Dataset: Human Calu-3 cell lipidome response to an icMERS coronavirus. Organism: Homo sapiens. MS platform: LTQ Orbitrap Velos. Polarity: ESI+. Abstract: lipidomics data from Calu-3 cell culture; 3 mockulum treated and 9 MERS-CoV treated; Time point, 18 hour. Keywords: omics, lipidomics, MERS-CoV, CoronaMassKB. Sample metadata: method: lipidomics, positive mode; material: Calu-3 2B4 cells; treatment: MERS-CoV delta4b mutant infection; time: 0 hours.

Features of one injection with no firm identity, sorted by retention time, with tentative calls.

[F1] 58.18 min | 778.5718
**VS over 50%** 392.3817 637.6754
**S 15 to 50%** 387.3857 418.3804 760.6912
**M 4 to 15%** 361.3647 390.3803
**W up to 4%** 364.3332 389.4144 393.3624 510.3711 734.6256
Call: Ion formula C45H81NO7P+; adduct and structure open. A better scan would help confirm this. Much of the strong signal is not assigned to this ion.

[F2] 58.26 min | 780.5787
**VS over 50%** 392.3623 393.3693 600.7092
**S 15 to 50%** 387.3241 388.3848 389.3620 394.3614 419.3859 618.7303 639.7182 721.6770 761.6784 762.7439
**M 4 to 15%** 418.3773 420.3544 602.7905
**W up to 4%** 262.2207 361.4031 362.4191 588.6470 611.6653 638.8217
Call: Ion formula probably C45H81NO7P+. What was isolated is the M+2 isotope of that ion.

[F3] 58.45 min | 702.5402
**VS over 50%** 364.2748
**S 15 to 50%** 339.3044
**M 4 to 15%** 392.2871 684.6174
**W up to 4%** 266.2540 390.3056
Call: Ion formula probably C39H77NO7P+. Likely class: Glycerophospholipids. A better scan would help confirm this.
Peak formulas, by exact mass: 339.3044 = C25H39+

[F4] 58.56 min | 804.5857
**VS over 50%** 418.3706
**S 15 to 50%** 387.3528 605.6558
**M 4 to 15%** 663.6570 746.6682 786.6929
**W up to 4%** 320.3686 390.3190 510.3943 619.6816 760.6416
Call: Ion formula C47H83NO7P+; adduct and structure open. Likely class: Glycerophospholipids. A better scan would help confirm this.

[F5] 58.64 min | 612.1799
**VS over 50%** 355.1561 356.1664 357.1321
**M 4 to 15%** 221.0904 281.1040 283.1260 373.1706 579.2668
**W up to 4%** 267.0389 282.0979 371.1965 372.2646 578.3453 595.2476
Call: Likely siloxane background ion. A better scan would help confirm this.

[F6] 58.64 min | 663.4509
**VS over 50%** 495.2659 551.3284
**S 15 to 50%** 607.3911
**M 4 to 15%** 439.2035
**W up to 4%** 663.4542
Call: Likely Tris(2,4-di-tert-butylphenyl)phosphate, CC(C)(C)c1ccc(OP(=O)(Oc2ccc(C(C)(C)C)cc2C(C)(C)C)Oc2ccc(C(C)(C)C)cc2C(C)(C)C)c(C(C)(C)C)c1 or a close isomer (C42H63O4P, [M+H]+). Likely class: Organic phosphoric acids and derivatives.
Chance of each structure for C42H63O4P [M+H]+: Tris(2,4-di-tert-butylphenyl)phosphate, CC(C)(C)c1ccc(OP(=O)(Oc2ccc(C(C)(C)C)cc2C(C)(C)C)Oc2ccc(C(C)(C)C)cc2C(C)(C)C)c(C(C)(C)C)c1, p=40%; tris(3,5-ditert-butylphenyl) phosphate, CC(C)(C)c1cc(OP(=O)(Oc2cc(C(C)(C)C)cc(C(C)(C)C)c2)Oc2cc(C(C)(C)C)cc(C(C)(C)C)c2)cc(C(C)(C)C)c1, p=4%; not listed, p=56%
Peak formulas, by exact mass: 439.2035 = C26H32O4P+; 495.2659 = C30H40O4P+ (loss of C12H24); 551.3284 = C34H48O4P+ (loss of C8H16); 607.3911 = C38H56O4P+ (loss of C4H8); 663.4542 = C42H64O4P+ precursor

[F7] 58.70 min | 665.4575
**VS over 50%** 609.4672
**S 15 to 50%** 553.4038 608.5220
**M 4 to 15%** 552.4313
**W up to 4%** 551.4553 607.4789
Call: Ion formula probably C42H64O4P+. What was isolated is the M+2 isotope of that ion.

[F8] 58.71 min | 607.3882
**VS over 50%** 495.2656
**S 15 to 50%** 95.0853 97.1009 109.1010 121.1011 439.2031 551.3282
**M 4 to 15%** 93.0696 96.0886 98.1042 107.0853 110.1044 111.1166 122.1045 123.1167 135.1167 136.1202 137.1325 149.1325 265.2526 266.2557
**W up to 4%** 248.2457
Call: Likely formula C38H55O4P ([M+H]+, ion C38H56O4P+).
Chance of each structure for C38H55O4P [M+H]+: CC(C)(C)c1ccc(OP(=O)(Oc2ccc(C(C)(C)C)cc2C(C)(C)C)Oc2ccc(C(C)(C)C)cc2C(C)(C)C)cc1 (in silico), p=15%; (2-tert-butylphenyl) bis(2,4-ditert-butylphenyl) phosphate, CC(C)(C)c1ccc(OP(=O)(Oc2ccccc2C(C)(C)C)Oc2ccc(C(C)(C)C)cc2C(C)(C)C)c(C(C)(C)C)c1, p=6%; not listed, p=79%
Peak formulas, by exact mass: 93.0696 = C7H9+; 95.0853 = C7H11+; 97.1009 = C7H13+; 107.0853 = C8H11+; 109.1010 = C8H13+; 111.1166 = C8H15+; 121.1011 = C9H13+; 123.1167 = C9H15+; 135.1167 = C10H15+; 137.1325 = C10H17+; 149.1325 = C11H17+; 265.2526 = C18H33O+; 439.2031 = C26H32O4P+ (loss of C12H24); 495.2656 = C30H40O4P+ (loss of C8H16); 551.3282 = C34H48O4P+ (loss of C4H8)

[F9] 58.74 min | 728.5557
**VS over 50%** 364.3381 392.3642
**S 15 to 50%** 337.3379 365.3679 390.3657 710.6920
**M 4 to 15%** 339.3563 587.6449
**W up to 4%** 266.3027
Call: Ion formula probably C41H79NO7P+. A better scan would help confirm this.

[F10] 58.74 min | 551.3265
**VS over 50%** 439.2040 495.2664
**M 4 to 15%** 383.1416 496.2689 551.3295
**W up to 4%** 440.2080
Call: Likely formula C34H47O4P ([M+H]+, ion C34H48O4P+).
Chance of each structure for C34H47O4P [M+H]+: bis(2,4-ditert-butylphenyl) phenyl phosphate, CC(C)(C)c1ccc(OP(=O)(Oc2ccccc2)Oc2ccc(C(C)(C)C)cc2C(C)(C)C)c(C(C)(C)C)c1, p=28%; CC(C)(C)c1ccc(OP(=O)(Oc2ccc(C(C)(C)C)cc2)Oc2ccc(C(C)(C)C)cc2C(C)(C)C)cc1 (in silico), p=3%; not listed, p=69%
Peak formulas, by exact mass: 383.1416 = C22H24O4P+ (loss of C12H24); 439.2040 = C26H32O4P+ (loss of C8H16); 495.2664 = C30H40O4P+ (loss of C4H8); 551.3295 = C34H48O4P+ precursor

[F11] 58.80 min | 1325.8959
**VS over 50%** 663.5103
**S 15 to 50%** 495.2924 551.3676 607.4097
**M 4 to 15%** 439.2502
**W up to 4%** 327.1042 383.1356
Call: Ion formula C84H127O8P2+; adduct and structure open. This ion alone may not settle the call. Much of the strong signal is not assigned to this ion.

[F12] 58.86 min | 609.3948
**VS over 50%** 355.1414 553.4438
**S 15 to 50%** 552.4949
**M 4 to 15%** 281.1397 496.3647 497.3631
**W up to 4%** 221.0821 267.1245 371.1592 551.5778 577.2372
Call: Ion formula probably C38H56O4P+. What was isolated is the M+2 isotope of that ion.

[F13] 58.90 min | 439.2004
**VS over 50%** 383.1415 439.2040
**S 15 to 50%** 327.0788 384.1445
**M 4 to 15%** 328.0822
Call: Likely formula C26H31O4P ([M+H]+, ion C26H32O4P+).
Chance of each structure for C26H31O4P [M+H]+: bis(4-tert-butylphenyl) phenyl phosphate, CC(C)(C)c1ccc(OP(=O)(Oc2ccccc2)Oc2ccc(C(C)(C)C)cc2)cc1, p=30%; bis(2-tert-butylphenyl) phenyl phosphate, CC(C)(C)c1ccccc1OP(=O)(Oc1ccccc1)Oc1ccccc1C(C)(C)C, p=12%; (2,4-ditert-butylphenyl) diphenyl phosphate, CC(C)(C)c1ccc(OP(=O)(Oc2ccccc2)Oc2ccccc2)c(C(C)(C)C)c1, p=3%; not listed, p=55%
Peak formulas, by exact mass: 327.0788 = C18H16O4P+ (loss of C8H16); 383.1415 = C22H24O4P+ (loss of C4H8); 439.2040 = C26H32O4P+ precursor

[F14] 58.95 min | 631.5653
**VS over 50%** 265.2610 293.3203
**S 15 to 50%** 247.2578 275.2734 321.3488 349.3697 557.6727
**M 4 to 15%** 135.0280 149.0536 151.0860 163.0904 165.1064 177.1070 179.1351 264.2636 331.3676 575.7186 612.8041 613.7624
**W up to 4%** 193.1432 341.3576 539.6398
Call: Ion formula C41H75O4+; adduct and structure open. A better scan would help confirm this.

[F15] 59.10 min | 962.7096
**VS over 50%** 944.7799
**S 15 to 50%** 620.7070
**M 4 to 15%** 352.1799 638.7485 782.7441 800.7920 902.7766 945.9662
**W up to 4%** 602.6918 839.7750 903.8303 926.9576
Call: Ion formula probably C52H100NO14+. Much of the strong signal is not assigned to this ion.
